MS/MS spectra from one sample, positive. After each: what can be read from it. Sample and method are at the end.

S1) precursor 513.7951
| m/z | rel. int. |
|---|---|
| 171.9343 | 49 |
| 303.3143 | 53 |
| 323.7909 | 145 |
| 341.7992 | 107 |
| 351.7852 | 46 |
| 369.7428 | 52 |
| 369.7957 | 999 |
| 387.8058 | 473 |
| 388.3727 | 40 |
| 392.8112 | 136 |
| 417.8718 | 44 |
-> Likely inorganic or metal-containing ion. RT = 3.5 min

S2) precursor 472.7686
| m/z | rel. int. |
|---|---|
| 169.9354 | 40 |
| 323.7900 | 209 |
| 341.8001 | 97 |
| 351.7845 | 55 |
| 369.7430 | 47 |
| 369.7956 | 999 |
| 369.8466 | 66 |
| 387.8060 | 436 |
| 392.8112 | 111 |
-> Likely inorganic or metal-containing ion. RT = 3.6 min

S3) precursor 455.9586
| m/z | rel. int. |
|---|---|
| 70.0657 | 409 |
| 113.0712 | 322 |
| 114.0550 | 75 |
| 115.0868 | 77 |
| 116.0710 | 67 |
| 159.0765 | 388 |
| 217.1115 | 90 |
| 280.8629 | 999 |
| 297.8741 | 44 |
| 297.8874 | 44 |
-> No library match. No formula scored well. Small ions: 159.0765 C6H11N2O3+, 116.0710 C5H10NO2+, 115.0868 C5H11N2O+, 114.0550 C5H8NO2+, 113.0712 C5H9N2O+, 70.0657 C4H8N+. Often a marker: 70.0657 (proline immonium); isomers are possible. RT = 3.6 min

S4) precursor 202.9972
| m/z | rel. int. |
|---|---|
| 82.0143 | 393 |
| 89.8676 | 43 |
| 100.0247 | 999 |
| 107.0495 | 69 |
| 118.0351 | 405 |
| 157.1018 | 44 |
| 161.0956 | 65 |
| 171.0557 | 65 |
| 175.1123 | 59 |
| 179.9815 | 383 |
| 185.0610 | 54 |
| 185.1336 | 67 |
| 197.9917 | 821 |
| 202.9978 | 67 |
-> Probably not a sample metabolite as such: magnesium adduct ion, MgC4H7N2O4S+. RT = 3.8 min

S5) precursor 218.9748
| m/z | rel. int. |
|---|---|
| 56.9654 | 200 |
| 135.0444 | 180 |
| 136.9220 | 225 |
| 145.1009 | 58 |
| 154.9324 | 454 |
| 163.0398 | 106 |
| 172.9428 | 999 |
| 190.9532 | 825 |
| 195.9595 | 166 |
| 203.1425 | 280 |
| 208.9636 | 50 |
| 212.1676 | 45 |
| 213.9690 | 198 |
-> Likely inorganic or metal-containing ion. RT = 4.0 min

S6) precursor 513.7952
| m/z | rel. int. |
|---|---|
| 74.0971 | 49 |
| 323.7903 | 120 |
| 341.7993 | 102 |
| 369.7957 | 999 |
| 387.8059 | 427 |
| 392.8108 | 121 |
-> Likely inorganic or metal-containing ion. RT = 4.0 min

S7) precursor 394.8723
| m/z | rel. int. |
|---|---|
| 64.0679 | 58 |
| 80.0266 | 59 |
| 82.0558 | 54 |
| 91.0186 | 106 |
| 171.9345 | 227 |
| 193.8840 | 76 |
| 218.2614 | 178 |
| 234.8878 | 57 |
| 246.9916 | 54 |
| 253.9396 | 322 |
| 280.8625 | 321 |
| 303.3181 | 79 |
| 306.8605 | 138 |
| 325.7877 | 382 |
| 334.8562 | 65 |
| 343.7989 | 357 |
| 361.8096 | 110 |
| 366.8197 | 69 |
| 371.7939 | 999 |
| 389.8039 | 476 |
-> Likely inorganic or metal-containing ion. RT = 4.0 min

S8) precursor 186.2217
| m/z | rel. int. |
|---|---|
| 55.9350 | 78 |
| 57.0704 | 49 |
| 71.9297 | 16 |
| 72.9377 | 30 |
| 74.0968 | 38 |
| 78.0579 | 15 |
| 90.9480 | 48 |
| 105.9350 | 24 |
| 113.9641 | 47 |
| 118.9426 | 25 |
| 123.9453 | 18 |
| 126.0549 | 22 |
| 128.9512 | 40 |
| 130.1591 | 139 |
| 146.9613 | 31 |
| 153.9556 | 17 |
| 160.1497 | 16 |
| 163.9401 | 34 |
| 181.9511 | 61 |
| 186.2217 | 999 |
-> Ion formula C12H28N+; adduct and structure open. RT = 4.1 min

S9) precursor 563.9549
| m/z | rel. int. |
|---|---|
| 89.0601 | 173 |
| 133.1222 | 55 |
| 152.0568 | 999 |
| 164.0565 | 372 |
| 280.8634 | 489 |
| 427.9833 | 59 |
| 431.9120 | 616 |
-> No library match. No formula scored well. Small ions: 133.1222 C7H17O2+, 89.0601 C4H9O2+. Often a marker: 89.0601 (polyethylene glycol unit); isomers are possible. RT = 4.1 min

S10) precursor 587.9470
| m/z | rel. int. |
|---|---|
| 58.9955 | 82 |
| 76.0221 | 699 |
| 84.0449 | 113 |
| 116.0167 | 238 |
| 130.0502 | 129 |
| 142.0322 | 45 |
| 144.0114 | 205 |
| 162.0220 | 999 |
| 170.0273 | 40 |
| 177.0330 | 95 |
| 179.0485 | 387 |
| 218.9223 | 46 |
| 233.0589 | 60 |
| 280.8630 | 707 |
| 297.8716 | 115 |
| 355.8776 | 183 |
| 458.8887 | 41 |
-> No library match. No formula scored well. Small ions: 130.0502 C5H8NO3+, 84.0449 C4H6NO+. RT = 4.2 min

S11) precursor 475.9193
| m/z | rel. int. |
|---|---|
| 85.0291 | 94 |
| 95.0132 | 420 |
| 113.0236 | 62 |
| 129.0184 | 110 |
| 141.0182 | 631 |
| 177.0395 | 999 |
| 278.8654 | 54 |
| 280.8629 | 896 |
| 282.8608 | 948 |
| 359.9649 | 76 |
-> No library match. No formula scored well. Small ions: 141.0182 C6H5O4+, 129.0184 C5H5O4+, 113.0236 C5H5O3+, 95.0132 C5H3O2+, 85.0291 C4H5O2+. RT = 4.2 min

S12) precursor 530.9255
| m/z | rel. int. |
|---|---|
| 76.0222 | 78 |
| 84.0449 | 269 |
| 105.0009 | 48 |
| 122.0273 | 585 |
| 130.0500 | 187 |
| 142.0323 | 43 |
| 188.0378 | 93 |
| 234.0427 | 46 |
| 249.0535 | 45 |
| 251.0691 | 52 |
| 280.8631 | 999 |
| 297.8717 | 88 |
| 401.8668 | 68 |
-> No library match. No formula scored well. Small ions: 130.0500 C5H8NO3+, 84.0449 C4H6NO+. Often a marker: 84.0449 (glutamate or glutamine fragment); isomers are possible. RT = 4.3 min

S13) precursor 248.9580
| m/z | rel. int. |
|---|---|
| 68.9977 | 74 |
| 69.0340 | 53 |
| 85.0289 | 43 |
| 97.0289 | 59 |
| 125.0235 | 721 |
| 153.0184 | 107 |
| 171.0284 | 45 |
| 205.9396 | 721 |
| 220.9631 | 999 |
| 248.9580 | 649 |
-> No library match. No formula scored well. Mass differences fit CO to 220.9631. RT = 4.3 min

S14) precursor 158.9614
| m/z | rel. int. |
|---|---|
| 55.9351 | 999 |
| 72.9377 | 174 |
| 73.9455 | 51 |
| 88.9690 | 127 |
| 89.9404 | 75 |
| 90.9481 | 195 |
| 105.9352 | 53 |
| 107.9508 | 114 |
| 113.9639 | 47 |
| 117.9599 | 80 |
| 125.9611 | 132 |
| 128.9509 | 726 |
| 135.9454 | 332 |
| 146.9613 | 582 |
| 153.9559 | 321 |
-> Likely inorganic or metal-containing ion. RT = 4.6 min

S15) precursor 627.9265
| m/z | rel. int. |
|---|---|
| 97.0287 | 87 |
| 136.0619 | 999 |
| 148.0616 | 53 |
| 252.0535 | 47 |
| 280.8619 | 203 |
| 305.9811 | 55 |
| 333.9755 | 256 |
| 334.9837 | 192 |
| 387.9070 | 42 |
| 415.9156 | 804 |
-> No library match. No formula scored well. Small ions: 136.0619 C5H6N5+, 97.0287 C5H5O2+. Often a marker: 136.0619 (protonated adenine); isomers are possible. RT = 4.8 min

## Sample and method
Source given for the study: environmental samples
Acquired on: Q Exactive HF
Preparation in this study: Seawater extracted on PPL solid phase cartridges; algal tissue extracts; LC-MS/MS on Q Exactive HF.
Material: algal tissue extract
Setting: kelp forest site 1
Project: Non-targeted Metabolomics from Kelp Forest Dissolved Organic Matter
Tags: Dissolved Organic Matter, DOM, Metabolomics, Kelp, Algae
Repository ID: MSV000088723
